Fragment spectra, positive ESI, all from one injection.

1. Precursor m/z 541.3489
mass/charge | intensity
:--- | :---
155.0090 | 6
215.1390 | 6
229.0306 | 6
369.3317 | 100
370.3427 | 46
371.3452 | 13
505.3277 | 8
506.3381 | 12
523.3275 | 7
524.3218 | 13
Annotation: Probably LPG 20:0, C26H53O9P, as [M+H]+. Eluted at 7.6 min.
Annotated peaks: 155.0090 = C3H8O5P+; 505.3277 = C26H50O7P+ (2 H2O lost)

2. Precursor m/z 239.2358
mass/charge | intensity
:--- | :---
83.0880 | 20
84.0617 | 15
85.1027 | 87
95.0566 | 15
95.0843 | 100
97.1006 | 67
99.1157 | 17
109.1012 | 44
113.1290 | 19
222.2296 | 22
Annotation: Ion C16H31O+, likely [M+H-H2O]+ of C16H32O2; structure open. Class: Fatty Acyls. This scan alone may not settle the call. Eluted at 7.7 min.
Annotated peaks: 85.1027 = C6H13+; 95.0843 = C7H11+; 97.1006 = C7H13+; 99.1157 = C7H15+; 109.1012 = C8H13+
Ranked candidates for C16H32O2 [M+H-H2O]+: Palmitic acid, CCCCCCCCCCCCCCCC(=O)O (0.26); 2,3-dimethyltetradecanoic acid, CCCCCCCCCCCC(C)C(C)C(=O)O (0.06); 3,5-dimethyl-tetradecanoic acid, CCCCCCCCCC(C)CC(C)CC(=O)O (0.03); other (0.65)

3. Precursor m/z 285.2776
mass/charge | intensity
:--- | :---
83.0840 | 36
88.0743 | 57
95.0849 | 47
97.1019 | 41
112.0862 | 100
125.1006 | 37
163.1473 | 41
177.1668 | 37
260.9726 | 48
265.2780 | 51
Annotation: Composition C18H37O2+; not identified further. This scan alone may not settle the call. Eluted at 7.8 min.

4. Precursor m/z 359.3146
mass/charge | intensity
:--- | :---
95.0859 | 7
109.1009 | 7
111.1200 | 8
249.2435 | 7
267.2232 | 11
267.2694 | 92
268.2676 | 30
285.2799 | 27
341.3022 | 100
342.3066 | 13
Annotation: A weak lead: MG 18:0, C21H42O4, [M+H]+. Eluted at 7.8 min.
Annotated peaks: 95.0859 = C7H11+; 109.1009 = C8H13+; 267.2694 = C18H35O+ (C3H8O3 lost); 285.2799 = C18H37O2+ (C3H6O2 lost); 341.3022 = C21H41O3+ (H2O lost)

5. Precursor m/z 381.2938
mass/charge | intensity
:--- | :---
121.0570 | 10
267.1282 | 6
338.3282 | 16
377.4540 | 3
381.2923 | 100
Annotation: Tentative composition C21H42NaO4+. This ion alone may not settle the call. Eluted at 7.8 min.

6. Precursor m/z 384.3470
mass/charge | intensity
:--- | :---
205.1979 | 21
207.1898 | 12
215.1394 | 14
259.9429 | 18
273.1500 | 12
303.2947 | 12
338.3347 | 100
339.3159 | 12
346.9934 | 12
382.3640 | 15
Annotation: Tentative composition C23H46NO3+. This scan alone may not settle the call. Much of the strong signal is not assigned to this ion. Eluted at 7.8 min.

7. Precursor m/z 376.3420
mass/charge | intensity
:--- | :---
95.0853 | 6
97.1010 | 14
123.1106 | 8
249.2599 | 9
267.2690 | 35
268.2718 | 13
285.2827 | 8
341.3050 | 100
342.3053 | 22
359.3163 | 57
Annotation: A weak lead: MG 18:0, C21H42O4, [M+NH4]+. Eluted at 7.9 min.
Annotated peaks: 95.0853 = C7H11+; 97.1010 = C7H13+; 249.2599 = C18H33+; 267.2690 = C18H35O+; 341.3050 = C21H41O3+ (H2O + NH3 lost); 359.3163 = C21H43O4+ (NH3 lost)

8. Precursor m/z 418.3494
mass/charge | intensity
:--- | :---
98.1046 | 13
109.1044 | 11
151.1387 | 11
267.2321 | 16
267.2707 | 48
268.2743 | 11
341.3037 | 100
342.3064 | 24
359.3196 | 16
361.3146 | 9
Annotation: Tentative composition C23H48NO5+. Eluted at 7.9 min.
Annotated peaks: 267.2707 = C18H35O+; 341.3037 = C21H41O3+ (C2H7NO2 lost)

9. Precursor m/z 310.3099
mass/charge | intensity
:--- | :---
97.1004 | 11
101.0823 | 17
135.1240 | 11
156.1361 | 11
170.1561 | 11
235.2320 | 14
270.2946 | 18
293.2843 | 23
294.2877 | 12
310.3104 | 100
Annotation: Tentative composition C20H40NO+. Eluted at 7.9 min.

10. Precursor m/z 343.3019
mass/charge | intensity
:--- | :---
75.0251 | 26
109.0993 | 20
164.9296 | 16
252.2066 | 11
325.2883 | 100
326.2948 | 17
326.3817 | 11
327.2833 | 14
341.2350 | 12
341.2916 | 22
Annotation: Formula candidates: C24H39O+ (35% of fragment height); C21H43OS+ (36% of fragment height). If C24H39O+: fragment formulas: 325.2883 C24H37+, 109.0993 C8H13+. Eluted at 7.9 min.

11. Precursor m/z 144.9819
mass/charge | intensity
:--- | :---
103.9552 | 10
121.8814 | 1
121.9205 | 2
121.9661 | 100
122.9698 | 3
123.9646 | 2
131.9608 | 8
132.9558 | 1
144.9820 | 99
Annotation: Likely inorganic or metal-containing ion. Eluted at 8.0 min.

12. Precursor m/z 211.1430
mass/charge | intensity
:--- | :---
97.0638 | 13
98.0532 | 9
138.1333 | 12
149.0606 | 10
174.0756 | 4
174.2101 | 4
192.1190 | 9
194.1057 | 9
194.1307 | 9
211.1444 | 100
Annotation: Tentative composition C11H19N2O2+. This scan alone may not settle the call. Eluted at 8.1 min.

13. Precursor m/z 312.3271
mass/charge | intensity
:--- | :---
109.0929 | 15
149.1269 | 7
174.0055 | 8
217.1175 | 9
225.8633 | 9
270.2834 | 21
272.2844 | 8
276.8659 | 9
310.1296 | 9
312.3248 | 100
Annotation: Tentative composition C20H42NO+. This scan alone may not settle the call. Eluted at 8.1 min.

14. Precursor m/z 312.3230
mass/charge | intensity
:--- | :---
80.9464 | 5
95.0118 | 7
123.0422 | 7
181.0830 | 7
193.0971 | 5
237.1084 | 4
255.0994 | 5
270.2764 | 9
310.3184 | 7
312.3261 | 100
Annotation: Tentative composition C20H42NO+. This scan alone may not settle the call. Eluted at 8.1 min.

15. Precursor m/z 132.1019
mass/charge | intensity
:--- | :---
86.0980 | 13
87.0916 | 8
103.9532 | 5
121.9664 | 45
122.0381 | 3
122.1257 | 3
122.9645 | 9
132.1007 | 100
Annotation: Composition C6H14NO2+; not identified further. This scan alone may not settle the call. Eluted at 8.2 min.

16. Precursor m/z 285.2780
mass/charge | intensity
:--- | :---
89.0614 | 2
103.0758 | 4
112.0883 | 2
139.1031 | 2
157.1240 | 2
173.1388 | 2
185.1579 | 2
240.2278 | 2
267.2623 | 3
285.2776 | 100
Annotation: Tentative composition C18H37O2+. Eluted at 8.2 min.

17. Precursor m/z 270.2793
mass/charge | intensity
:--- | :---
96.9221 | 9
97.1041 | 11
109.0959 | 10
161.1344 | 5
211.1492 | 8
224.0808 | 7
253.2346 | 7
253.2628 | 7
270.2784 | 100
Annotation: Tentative composition C17H36NO+. This scan alone may not settle the call. Eluted at 8.3 min.

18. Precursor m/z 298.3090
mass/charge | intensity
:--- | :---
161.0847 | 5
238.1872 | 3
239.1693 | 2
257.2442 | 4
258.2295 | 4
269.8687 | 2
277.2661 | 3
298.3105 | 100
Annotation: Tentative composition C19H40NO+. Eluted at 8.3 min.

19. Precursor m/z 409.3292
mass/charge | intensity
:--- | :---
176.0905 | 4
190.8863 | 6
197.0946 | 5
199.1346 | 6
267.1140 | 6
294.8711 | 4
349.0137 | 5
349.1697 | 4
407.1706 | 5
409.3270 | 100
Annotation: Tentative composition C23H46NaO4+. This ion alone may not settle the call. Eluted at 8.4 min.

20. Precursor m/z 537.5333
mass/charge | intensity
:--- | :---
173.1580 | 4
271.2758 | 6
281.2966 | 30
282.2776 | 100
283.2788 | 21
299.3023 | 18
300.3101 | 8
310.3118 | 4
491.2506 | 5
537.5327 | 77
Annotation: [M+H]+ of C34H68N2O2; a weak lead is N-[2-(hexadecanoylamino)ethyl]hexadecanamide, CCCCCCCCCCCCCCCC(=O)NCCNC(=O)CCCCCCCCCCCCCCC or something close to it. Class: Fatty Acyls. Eluted at 8.4 min.
Annotated peaks: 271.2758 = C16H35N2O+; 281.2966 = C18H37N2+; 282.2776 = C18H36NO+; 299.3023 = C18H39N2O+; 310.3118 = C20H40NO+; 537.5327 = C34H69N2O2+ precursor
Ranked candidates for C34H68N2O2 [M+H]+: N-[2-(hexadecanoylamino)ethyl]hexadecanamide, CCCCCCCCCCCCCCCC(=O)NCCNC(=O)CCCCCCCCCCCCCCC (0.66); other (0.34)

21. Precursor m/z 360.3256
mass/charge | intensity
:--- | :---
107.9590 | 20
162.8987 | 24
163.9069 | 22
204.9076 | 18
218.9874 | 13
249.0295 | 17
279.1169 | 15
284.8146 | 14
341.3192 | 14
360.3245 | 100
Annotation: Composition C22H43NNaO+; not identified further. This ion alone may not settle the call. Much of the strong signal is not assigned to this ion. Eluted at 8.4 min.

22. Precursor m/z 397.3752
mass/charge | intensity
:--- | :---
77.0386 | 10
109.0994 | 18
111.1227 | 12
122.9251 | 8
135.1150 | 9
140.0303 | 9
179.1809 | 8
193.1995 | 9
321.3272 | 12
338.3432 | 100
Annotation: Tentative composition C24H49N2O2+. This scan alone may not settle the call. Eluted at 8.4 min.
Annotated peaks: 77.0386 = C6H5+; 109.0994 = C8H13+; 135.1150 = C10H15+; 179.1809 = C13H23+; 321.3272 = C21H41N2+ (C3H8O2 lost); 338.3432 = C22H44NO+ (C2H5NO lost)
Ranked candidates for C24H48N2O2 [M+H]+: N-(20-acetamidoicosyl)acetamide, CC(=O)NCCCCCCCCCCCCCCCCCCCCNC(C)=O (0.08); CCCCCCCCCCCCCCCCCC(=O)NCCCCNC(C)=O (in silico) (0.06); other (0.86)

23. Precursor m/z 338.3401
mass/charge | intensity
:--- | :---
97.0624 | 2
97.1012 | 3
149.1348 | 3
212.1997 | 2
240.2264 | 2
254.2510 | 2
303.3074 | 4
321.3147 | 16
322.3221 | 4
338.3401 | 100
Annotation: Probably FA 22:1 amide, C22H43NO, as [M+H]+. Eluted at 8.5 min.
Annotated peaks: 97.1012 = C7H13+; 212.1997 = C13H26NO+; 303.3074 = C22H39+ (H2O + NH3 lost); 321.3147 = C22H41O+ (NH3 lost); 338.3401 = C22H44NO+ precursor

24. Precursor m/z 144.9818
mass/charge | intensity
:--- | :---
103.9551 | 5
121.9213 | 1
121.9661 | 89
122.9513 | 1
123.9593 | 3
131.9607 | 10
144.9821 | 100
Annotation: Likely inorganic or metal-containing ion. Eluted at 8.6 min.

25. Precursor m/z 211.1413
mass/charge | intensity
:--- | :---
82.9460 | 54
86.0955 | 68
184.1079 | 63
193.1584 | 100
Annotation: Composition C11H19N2O2+; not identified further. This scan alone may not settle the call. Eluted at 8.6 min.

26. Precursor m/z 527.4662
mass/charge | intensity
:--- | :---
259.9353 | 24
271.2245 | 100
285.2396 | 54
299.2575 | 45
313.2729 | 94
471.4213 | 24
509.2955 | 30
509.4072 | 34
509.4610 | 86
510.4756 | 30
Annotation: Tentative composition C32H63O5+. Eluted at 8.7 min.

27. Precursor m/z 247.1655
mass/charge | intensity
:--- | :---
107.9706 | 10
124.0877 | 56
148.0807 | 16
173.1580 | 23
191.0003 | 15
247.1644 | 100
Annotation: Tentative composition C12H19N6+. This scan alone may not settle the call. Eluted at 8.7 min.

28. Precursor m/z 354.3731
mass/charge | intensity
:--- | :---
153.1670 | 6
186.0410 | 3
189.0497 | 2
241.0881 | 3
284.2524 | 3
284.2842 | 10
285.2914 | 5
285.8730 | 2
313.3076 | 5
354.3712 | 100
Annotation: Composition C23H48NO+; not identified further. This scan alone may not settle the call. Eluted at 8.7 min.

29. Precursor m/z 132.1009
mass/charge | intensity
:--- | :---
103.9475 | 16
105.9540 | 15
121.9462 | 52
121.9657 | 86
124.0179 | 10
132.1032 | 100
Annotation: Tentative composition C6H14NO2+. Much of the strong signal is not assigned to this ion. Eluted at 8.8 min.

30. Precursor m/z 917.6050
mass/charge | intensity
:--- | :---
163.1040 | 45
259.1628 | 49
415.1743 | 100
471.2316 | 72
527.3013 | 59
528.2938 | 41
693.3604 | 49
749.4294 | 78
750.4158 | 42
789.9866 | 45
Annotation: Tentatively CC(C)(C)c1cc(CCC(=O)OCC(CO)(COC(=O)CCc2cc(C(C)(C)C)c(O)c(C(C)(C)C)c2)COC(=O)CCc2cc(C(C)(C)C)c(O)c(C(C)(C)C)c2)cc(C(C)(C)C)c1O (C56H84O10, [M+H]+). This scan alone may not settle the call. Eluted at 8.8 min.
Annotated peaks: 415.1743 = C23H27O7+; 527.3013 = C31H43O7+; 693.3604 = C40H53O10+; 749.4294 = C44H61O10+
Ranked candidates for C56H84O10 [M+H]+: CC(C)(C)c1cc(CCC(=O)OCC(CO)(COC(=O)CCc2cc(C(C)(C)C)c(O)c(C(C)(C)C)c2)COC(=O)CCc2cc(C(C)(C)C)c(O)c(C(C)(C)C)c2)cc(C(C)(C)C)c1O (0.60); other (0.40)

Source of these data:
Species: Staphylococcus epidermidis
MS platform: maXis
Extract: methanol
Medium: Tryptic Soy Broth
Setting: healthy human skin isolate
Material: bacterial culture supernatant extract
Title: Staphylococcus healthy skin isolates
